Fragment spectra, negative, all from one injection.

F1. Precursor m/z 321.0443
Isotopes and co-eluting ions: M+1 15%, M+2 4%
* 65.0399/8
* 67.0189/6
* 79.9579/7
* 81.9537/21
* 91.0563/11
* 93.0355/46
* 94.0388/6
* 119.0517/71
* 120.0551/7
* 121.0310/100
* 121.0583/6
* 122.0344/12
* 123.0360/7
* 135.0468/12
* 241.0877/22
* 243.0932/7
The ion is C15H13O6S-. It comes off at 1.7 min. Energy setting: 53.

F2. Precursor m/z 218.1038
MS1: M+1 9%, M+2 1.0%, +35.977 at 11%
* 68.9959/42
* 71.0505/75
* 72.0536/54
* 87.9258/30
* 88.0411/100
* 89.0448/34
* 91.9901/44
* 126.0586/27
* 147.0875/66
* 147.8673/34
C9H16NO5-; most likely C9H17NO5 as [M-H]-. No structure assigned. Some main peaks are unassigned, so the spectrum may be mixed. It comes off at 1.7 min. Energy setting: 53.

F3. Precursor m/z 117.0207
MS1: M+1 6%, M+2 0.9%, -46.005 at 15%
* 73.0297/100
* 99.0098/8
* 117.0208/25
Reads as inorganic or metal-containing ion. This scan alone may not settle the call. It comes off at 1.8 min. Energy setting: 53.

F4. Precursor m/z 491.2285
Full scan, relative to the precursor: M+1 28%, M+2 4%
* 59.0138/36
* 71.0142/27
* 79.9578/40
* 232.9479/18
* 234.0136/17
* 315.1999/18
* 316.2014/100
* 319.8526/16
Ion formula probably C26H35O9-. This scan alone may not settle the call. It comes off at 2.3 min. Energy setting: 53.

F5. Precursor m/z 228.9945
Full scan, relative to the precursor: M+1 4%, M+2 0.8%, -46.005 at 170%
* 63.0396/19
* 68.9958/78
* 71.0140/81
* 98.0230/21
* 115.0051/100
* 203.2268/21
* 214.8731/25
The ion is C4H3F6O4-. This scan alone may not settle the call. It comes off at 2.3 min. Energy setting: 53.

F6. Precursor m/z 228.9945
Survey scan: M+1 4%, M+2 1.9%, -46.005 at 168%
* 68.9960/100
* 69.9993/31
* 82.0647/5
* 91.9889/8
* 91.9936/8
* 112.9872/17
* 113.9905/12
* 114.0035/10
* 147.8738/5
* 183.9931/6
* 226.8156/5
The ion is C4H3F6O4-. This scan alone may not settle the call. It comes off at 1.8 min. Energy setting: 53.
Assigned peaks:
- 68.9960 CF3-

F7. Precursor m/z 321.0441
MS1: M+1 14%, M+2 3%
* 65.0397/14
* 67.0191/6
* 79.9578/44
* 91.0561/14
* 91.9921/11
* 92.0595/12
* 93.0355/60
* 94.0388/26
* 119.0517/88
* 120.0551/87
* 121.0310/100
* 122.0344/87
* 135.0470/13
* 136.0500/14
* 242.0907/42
C15H13O6S-; most likely C15H14O6S as [M-H]-. No structure assigned. It comes off at 1.6 min. Energy setting: 53.

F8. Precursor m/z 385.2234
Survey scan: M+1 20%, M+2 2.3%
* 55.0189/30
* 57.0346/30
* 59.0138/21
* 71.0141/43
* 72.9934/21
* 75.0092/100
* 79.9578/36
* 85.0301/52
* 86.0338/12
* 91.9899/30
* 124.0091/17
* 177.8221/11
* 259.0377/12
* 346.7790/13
Ion formula probably C20H33O7-. It comes off at 1.6 min. Energy setting: 53.
Assigned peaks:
- 85.0301 C4H5O2-
- 75.0092 C2H3O3-
- 72.9934 C2HO3-
- 71.0141 C3H3O2-
- 59.0138 C2H3O2-
- 57.0346 C3H5O-
- 55.0189 C3H3O-

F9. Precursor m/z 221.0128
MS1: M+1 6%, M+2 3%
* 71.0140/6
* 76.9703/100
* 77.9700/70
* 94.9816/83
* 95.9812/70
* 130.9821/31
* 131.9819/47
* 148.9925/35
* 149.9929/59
Reads as inorganic or metal-containing ion. It comes off at 1.9 min. Energy setting: 53.

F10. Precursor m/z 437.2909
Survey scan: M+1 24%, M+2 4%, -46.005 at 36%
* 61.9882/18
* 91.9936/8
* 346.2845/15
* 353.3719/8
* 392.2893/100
The ion is C25H41O6-. This scan alone may not settle the call. It comes off at 1.3 min. Energy setting: 53.

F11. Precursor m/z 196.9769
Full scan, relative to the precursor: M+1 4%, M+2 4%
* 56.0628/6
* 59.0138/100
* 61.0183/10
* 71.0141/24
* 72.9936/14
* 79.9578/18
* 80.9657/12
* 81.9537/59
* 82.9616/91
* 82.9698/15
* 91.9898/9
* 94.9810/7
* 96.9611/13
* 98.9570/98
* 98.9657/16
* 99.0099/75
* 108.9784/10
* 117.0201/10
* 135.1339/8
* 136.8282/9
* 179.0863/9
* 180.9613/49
Fragments with one fitting formula: 72.9936 C2HO3-, 71.0141 C3H3O2-, 59.0138 C2H3O2-. It comes off at 2.4 min. Energy setting: 53.

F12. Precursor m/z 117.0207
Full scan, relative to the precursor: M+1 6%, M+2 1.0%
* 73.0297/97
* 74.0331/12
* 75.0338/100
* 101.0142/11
Reads as inorganic or metal-containing ion. This scan alone may not settle the call. It comes off at 1.9 min. Energy setting: 53.

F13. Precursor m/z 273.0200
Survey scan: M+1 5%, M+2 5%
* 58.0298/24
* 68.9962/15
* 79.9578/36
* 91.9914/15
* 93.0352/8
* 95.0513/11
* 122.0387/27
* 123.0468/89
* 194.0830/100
Fragments with one fitting formula: 93.0352 C6H5O-, 58.0298 C2H4NO-. It comes off at 1.9 min. Energy setting: 53.

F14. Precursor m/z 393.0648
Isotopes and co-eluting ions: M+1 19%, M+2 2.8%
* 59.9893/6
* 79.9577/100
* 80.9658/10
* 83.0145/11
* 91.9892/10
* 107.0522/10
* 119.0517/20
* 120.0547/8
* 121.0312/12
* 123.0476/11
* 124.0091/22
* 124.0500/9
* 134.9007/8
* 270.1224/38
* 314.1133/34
The ion is C18H17O8S-. This scan alone may not settle the call. It comes off at 1.6 min. Energy setting: 53.

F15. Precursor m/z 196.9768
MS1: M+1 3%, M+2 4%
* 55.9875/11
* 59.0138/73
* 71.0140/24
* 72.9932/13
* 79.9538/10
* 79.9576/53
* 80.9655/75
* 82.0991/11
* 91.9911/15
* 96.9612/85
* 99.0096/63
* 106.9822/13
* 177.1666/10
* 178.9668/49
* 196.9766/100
Neutral losses: H2O to 178.9668. Fragments with one fitting formula: 72.9932 C2HO3-, 71.0140 C3H3O2-, 59.0138 C2H3O2-. It comes off at 2.3 min. Energy setting: 53.

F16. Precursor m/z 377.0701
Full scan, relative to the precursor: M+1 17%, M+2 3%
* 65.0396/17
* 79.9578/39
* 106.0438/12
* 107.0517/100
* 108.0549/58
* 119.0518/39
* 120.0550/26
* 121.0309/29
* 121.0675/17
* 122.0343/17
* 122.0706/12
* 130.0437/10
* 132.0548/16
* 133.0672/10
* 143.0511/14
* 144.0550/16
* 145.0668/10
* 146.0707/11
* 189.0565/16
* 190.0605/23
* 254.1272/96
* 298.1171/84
C18H17O7S-; most likely C18H18O7S as [M-H]-. No structure assigned. Some main peaks are unassigned, so the spectrum may be mixed. It comes off at 1.5 min. Energy setting: 53.

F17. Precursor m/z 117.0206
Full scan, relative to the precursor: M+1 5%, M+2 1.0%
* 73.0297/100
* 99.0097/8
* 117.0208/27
Ion formula probably C5HN4-. Another ion of the same compound would help confirm this. It comes off at 2.2 min. Energy setting: 53.

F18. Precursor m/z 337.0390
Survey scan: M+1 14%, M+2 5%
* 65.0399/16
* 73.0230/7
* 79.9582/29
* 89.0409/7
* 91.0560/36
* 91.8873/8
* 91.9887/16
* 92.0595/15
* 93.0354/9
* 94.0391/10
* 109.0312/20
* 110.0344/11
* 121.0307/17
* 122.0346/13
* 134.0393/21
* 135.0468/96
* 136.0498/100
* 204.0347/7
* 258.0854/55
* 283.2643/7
The ion is C15H13O7S-. This scan alone may not settle the call. Some main peaks are unassigned, so the spectrum may be mixed. It comes off at 1.7 min. Energy setting: 53.

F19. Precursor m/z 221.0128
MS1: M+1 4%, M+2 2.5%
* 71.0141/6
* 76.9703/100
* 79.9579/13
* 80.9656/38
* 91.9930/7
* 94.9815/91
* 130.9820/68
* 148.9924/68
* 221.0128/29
Reads as inorganic or metal-containing ion. It comes off at 1.7 min. Energy setting: 53.

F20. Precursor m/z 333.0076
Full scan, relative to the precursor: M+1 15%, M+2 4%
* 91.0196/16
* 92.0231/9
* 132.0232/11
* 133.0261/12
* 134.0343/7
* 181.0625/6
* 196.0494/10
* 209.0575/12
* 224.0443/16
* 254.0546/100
The ion is C15H9O7S-. This scan alone may not settle the call. Some main peaks are unassigned, so the spectrum may be mixed. It comes off at 1.7 min. Energy setting: 53.

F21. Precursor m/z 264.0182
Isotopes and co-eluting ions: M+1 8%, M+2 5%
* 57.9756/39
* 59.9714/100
Reads as inorganic or metal-containing ion. This scan alone may not settle the call. It comes off at 2.1 min. Energy setting: 53.

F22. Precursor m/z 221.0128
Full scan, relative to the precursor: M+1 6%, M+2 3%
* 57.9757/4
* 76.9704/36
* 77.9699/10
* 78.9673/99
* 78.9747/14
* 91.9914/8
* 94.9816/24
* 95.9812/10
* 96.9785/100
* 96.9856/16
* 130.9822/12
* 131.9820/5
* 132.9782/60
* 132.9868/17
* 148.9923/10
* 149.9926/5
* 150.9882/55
Reads as inorganic or metal-containing ion. It comes off at 1.9 min. Energy setting: 53.

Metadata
Source: Mus musculus
Acquired on: Thermo Q Exactive Orbitrap
Study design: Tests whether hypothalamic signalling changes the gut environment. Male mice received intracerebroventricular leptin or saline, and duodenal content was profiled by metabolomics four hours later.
Run details: time: 4 h after injection; material: duodenum intestinal content; treatment: vehicle (saline); chromatography: HILIC; Merck SeQuant ZIC-HILIC (150 x 2.1 mm, 5 µm); treatment group: Vehicle
Study: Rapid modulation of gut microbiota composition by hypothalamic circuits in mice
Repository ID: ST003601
